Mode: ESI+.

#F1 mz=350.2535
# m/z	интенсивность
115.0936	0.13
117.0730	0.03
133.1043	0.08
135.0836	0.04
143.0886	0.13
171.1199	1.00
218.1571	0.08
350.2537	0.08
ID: Ranked ion formulas (unconfirmed): C18H40NOS2+ (score 0.13, explains 82%). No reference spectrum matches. It comes off at 11.6 min.

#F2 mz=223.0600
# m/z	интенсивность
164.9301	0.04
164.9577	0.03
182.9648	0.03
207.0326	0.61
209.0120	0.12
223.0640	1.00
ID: Likely siloxane background ion. Confidence 0.95. It comes off at 5.3 min.

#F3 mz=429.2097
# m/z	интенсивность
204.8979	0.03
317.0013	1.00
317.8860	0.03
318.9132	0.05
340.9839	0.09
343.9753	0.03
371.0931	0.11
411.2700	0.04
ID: Composition C20H38NaO4S2+; not identified further. This ion alone may not settle the call. Much of the strong signal is not assigned to this ion. It comes off at 11.4 min.

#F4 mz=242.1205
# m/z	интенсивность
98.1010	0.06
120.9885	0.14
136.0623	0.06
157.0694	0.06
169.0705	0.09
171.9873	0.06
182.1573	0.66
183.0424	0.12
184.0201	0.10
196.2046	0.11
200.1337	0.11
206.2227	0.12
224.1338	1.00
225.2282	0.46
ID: Ion formula probably C12H20NO2S+. This scan alone may not settle the call. Much of the strong signal is not assigned to this ion. It comes off at 13.9 min.

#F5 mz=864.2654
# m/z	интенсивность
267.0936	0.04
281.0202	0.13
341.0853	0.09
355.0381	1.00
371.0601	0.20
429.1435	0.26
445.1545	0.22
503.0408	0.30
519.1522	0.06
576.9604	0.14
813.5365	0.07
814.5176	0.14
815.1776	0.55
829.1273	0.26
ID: Likely siloxane background ion. This scan alone may not settle the call. Confidence 0.93. It comes off at 18.7 min.

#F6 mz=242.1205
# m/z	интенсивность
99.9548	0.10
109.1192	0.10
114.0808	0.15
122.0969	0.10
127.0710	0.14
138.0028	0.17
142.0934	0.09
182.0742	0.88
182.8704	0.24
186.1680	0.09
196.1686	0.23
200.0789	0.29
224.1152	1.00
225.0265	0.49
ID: Low-mass fragments fit 122.0969 C8H12N+. No confident formula. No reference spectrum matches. It comes off at 16.3 min.

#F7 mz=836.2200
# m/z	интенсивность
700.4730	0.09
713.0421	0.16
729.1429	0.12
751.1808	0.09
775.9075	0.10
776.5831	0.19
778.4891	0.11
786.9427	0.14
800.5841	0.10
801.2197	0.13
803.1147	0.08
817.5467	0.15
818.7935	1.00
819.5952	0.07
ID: Likely siloxane background ion. This scan alone may not settle the call. Confidence 0.90. It comes off at 19.8 min.

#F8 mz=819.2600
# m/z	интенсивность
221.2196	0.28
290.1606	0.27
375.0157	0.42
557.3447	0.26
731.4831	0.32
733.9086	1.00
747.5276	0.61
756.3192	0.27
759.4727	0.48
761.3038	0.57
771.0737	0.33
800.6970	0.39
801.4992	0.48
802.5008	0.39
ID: Ion formula probably C44H44NaO14+. Much of the strong signal is not assigned to this ion. It comes off at 13.7 min.

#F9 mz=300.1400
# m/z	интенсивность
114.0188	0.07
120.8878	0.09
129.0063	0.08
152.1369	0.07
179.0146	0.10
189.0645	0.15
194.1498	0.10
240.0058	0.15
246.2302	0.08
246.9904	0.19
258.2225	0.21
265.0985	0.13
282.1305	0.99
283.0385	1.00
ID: Precursor loses H2O to 282.1305. Low-mass fragments fit 114.0188 C4H4NO3+. No confident formula. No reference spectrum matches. It comes off at 19.9 min.

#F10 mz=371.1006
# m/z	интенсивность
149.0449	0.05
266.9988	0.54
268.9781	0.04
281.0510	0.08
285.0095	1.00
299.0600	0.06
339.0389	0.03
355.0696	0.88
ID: Likely siloxane background ion. This scan alone may not settle the call. Confidence 0.93. It comes off at 10.2 min.

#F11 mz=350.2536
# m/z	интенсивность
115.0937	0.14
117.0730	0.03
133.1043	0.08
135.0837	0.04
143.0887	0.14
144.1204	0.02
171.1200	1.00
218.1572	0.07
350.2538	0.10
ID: Ranked ion formulas (unconfirmed): C18H40NOS2+ (score 0.13, explains 82%). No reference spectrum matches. It comes off at 9.1 min.

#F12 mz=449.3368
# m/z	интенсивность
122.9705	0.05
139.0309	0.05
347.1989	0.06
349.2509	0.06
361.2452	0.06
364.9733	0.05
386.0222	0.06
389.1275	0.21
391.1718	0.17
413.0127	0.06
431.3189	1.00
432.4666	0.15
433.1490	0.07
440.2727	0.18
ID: Ion formula probably C26H45N2O4+. Much of the strong signal is not assigned to this ion. It comes off at 17.4 min.

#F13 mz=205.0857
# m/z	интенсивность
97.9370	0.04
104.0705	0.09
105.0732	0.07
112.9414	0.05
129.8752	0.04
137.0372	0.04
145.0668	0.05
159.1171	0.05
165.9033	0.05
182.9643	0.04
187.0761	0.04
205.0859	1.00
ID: Ion formula probably C12H13O3+. This scan alone may not settle the call. It comes off at 13.6 min.

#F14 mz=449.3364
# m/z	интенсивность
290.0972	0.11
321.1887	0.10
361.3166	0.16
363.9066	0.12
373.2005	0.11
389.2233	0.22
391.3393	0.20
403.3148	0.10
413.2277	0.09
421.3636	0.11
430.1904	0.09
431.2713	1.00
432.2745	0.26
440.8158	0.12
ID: Ion formula probably C26H45N2O4+. This scan alone may not settle the call. Much of the strong signal is not assigned to this ion. It comes off at 15.4 min.

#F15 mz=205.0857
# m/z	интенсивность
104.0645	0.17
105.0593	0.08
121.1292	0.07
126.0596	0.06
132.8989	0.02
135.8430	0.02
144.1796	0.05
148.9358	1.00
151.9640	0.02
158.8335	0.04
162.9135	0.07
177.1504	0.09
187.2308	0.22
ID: Ion formula probably C12H13O3+. This scan alone may not settle the call. Much of the strong signal is not assigned to this ion. It comes off at 5.4 min.

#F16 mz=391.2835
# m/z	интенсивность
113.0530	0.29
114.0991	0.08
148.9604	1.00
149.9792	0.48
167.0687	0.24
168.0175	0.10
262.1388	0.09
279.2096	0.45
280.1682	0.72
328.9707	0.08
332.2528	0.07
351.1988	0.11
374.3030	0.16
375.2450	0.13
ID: Ion formula probably C24H39O4+. Much of the strong signal is not assigned to this ion. It comes off at 17.6 min.

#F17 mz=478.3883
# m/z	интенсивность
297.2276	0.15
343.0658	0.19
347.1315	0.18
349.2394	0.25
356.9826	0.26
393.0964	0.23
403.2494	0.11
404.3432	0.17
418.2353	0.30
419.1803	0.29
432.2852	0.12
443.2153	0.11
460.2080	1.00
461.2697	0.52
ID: Ion formula probably C29H52NO4+. Much of the strong signal is not assigned to this ion. It comes off at 19.5 min.

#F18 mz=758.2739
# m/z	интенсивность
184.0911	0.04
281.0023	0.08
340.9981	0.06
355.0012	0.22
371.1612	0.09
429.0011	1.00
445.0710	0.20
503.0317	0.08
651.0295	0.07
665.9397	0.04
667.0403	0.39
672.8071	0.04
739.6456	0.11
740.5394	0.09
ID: Likely siloxane background ion. This scan alone may not settle the call. Confidence 0.93. It comes off at 18.4 min.

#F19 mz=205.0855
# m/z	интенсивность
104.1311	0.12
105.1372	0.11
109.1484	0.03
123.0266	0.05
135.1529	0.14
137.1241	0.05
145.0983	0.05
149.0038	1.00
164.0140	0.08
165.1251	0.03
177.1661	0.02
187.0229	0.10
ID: Ion formula probably C12H13O3+. This scan alone may not settle the call. Much of the strong signal is not assigned to this ion. It comes off at 15.2 min.

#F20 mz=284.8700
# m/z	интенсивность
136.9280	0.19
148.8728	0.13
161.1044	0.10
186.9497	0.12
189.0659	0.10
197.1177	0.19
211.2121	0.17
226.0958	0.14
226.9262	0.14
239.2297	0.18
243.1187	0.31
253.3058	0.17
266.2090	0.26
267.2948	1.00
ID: Likely inorganic or metal-containing ion. This scan alone may not settle the call. Confidence 0.62. It comes off at 6.0 min.

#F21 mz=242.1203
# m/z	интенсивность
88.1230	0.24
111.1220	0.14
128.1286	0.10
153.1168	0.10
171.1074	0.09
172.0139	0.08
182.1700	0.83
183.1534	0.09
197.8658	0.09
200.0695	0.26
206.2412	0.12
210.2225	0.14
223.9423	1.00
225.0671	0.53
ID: Ion formula probably C12H20NO2S+. This scan alone may not settle the call. Much of the strong signal is not assigned to this ion. It comes off at 9.9 min.

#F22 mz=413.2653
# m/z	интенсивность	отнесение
170.9909	0.06
180.8514	0.03
189.0533	0.06
223.0896	0.04
255.1077	0.04
269.2261	0.04
301.1412	1.00	C16H22NaO4+
302.1322	0.07
325.2203	0.03
328.9854	0.06
339.2288	0.03
353.2716	0.05
355.2527	0.02
395.2447	0.16
ID: Ion formula probably C24H38NaO4+. Class: Benzene and substituted derivatives. Confidence 0.66. It comes off at 14.6 min.
Structure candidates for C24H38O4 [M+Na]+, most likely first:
  0.06 Dioctyl Phthalate, CCCCCCCCOC(=O)c1ccccc1C(=O)OCCCCCCCC
  0.05 Diisooctyl phthalate, CC(C)CCCCCOC(=O)c1ccccc1C(=O)OCCCCCC(C)C
  0.89 something else

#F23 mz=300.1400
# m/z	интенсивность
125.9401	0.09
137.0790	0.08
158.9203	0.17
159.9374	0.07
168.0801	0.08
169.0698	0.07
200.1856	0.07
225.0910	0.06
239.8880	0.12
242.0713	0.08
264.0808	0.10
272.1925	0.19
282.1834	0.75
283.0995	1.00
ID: Ion formula probably C10H18N7O4+. This scan alone may not settle the call. Much of the strong signal is not assigned to this ion. It comes off at 11.7 min.

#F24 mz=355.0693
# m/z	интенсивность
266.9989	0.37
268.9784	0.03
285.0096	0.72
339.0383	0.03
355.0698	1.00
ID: Likely siloxane background ion. Confidence 0.95. It comes off at 10.2 min.

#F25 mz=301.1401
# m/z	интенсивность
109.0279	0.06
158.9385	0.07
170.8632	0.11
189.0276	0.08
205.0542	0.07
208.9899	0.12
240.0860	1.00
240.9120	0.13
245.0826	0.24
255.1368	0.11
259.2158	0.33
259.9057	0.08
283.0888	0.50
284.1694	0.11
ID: Ion formula probably C14H17N6O2+. It comes off at 18.1 min.

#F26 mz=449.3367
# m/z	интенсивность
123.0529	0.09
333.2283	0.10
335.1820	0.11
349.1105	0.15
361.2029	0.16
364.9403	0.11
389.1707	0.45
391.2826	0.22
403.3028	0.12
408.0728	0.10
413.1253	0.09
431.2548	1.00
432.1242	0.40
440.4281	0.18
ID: Ion formula probably C26H45N2O4+. This scan alone may not settle the call. Much of the strong signal is not assigned to this ion. It comes off at 20.0 min.

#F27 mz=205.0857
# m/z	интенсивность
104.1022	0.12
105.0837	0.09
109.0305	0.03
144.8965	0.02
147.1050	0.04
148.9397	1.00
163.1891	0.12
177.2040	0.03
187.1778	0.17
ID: Ion formula probably C12H13O3+. This scan alone may not settle the call. Much of the strong signal is not assigned to this ion. It comes off at 8.0 min.

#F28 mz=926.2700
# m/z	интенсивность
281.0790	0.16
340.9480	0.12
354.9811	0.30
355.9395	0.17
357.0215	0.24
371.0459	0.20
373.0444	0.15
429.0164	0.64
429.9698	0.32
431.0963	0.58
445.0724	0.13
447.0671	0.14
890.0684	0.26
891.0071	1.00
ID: Likely siloxane background ion. This scan alone may not settle the call. Confidence 0.92. It comes off at 17.5 min.

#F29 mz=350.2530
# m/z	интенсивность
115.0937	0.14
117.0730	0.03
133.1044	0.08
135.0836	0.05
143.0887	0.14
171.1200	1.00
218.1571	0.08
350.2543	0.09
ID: Ranked ion formulas (unconfirmed): C21H36NOS+ (score 0.19, explains 79%). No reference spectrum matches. It comes off at 10.6 min.

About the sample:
Instrument: LTQ Velos ETD
Run type: blank
Method: LC-MS/MS lipidomics, positive mode
Data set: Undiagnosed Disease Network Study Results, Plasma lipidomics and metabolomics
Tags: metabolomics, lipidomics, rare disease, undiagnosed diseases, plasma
